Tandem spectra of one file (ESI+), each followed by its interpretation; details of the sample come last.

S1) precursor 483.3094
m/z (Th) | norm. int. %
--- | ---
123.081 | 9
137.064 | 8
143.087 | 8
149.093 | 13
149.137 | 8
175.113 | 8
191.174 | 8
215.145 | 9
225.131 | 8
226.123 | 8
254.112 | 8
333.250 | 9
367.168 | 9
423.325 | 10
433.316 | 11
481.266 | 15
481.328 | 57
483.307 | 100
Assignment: By mass alone: 123.081 C8H11O+. RT = 3.7 min

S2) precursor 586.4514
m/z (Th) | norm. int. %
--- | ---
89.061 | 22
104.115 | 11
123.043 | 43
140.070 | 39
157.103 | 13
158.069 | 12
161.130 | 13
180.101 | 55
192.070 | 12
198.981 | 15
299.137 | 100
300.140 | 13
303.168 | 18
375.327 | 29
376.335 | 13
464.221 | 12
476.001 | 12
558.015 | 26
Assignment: By mass alone: 89.061 C4H9O2+. Often a marker: 89.061 (polyethylene glycol unit); isomers are possible. RT = 4.1 min

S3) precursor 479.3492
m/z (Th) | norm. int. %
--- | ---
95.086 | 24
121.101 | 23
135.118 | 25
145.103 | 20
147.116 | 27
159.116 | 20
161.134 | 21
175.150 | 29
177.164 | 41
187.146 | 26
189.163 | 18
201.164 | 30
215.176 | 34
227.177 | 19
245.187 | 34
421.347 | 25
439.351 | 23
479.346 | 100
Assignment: By mass alone: 159.116 C12H15+, 121.101 C9H13+, 95.086 C7H11+. RT = 4.9 min

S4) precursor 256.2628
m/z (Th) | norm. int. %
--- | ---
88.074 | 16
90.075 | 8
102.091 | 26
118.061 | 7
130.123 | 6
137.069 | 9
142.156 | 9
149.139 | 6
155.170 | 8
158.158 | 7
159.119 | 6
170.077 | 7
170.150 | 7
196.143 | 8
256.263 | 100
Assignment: Tentative composition C16H34NO+. RT = 5.3 min

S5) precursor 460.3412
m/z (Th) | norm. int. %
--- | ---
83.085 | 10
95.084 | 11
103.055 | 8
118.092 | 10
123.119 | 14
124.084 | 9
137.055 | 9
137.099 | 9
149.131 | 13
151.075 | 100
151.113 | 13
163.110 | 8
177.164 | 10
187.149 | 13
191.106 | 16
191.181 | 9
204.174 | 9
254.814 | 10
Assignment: Tentative composition C28H46NO4+. Estimated probability 0.80. RT = 5.4 min.
Peak assignments: 204.174 C14H22N+ | 191.106 C12H15O2+ | 187.149 C14H19+ | 177.164 C13H21+ | 151.075 C9H11O2+ | 149.131 C11H17+ | 103.055 C8H7+ | 83.085 C6H11+

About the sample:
Sample origin: Mus musculus
Mass spectrometer: impact
Material: feces
Genotype: ApoE knockout
Dataset: ApoE-Knockout Mice Hypoxia Antibiotics
MassIVE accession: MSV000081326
